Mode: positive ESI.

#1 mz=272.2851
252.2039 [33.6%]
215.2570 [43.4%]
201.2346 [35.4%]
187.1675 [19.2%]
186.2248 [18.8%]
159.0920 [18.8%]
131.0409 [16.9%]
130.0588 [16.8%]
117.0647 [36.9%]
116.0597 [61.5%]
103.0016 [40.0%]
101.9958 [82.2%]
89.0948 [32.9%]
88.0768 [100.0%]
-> No formula scored well. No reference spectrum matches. RT 1512 s.

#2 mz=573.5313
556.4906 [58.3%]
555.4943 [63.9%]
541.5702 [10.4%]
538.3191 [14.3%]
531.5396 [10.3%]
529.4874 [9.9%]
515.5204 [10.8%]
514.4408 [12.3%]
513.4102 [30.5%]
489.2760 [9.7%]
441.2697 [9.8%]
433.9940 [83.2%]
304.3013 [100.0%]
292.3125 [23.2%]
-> Ion formula C35H70N2NaO2+; adduct and structure open. This ion alone may not settle the call. RT 1510 s.

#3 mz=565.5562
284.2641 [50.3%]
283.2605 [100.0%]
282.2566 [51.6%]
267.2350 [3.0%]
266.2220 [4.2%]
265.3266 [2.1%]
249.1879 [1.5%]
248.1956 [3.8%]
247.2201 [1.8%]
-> Tentative composition C36H71N2O2+. The selected precursor is its M+2 isotope peak. RT 1516 s.

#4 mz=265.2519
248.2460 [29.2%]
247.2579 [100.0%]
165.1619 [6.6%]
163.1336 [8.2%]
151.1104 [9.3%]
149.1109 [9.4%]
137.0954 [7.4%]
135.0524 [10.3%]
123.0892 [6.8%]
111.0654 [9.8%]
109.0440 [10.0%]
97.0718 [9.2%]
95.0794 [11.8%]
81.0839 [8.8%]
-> Ion formula C18H33O+; adduct and structure open. This scan alone may not settle the call. Much of the strong signal is not assigned to this ion. RT 1505 s.

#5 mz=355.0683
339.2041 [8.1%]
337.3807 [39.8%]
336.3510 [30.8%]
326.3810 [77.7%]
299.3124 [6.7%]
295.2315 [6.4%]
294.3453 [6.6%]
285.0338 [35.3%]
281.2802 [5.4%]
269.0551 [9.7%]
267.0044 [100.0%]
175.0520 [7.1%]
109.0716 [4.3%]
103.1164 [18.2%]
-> Reads as siloxane background ion. This scan alone may not settle the call. RT 1515 s.

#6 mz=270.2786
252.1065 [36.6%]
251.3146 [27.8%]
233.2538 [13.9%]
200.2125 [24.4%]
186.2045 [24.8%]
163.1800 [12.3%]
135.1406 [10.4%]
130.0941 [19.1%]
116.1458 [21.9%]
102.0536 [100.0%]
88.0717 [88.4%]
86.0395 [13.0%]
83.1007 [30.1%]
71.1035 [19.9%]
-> Tentative composition C17H36NO+. Much of the strong signal is not assigned to this ion. RT 1521 s.

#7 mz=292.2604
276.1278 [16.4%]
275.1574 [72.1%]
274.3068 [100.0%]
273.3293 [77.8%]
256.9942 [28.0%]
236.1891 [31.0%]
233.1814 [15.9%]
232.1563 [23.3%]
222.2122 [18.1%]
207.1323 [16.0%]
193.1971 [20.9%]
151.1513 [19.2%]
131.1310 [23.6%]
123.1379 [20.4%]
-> Tentative composition C17H35NNaO+. This ion alone may not settle the call. Much of the strong signal is not assigned to this ion. RT 1511 s.

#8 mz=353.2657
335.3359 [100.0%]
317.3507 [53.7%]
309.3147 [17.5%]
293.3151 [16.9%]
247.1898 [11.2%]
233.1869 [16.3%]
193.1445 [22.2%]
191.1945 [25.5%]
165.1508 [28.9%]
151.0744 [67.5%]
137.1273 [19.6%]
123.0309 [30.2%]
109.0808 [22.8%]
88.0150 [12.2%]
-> No formula scored well. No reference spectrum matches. RT 1501 s.

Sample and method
Source: Homo sapiens
Acquired on: LTQ Orbitrap Velos
Sample: time: 7 hours; material: Calu-3 2B4 cells; treatment: icMERS-CoV infection; method: lipidomics, positive mode
Data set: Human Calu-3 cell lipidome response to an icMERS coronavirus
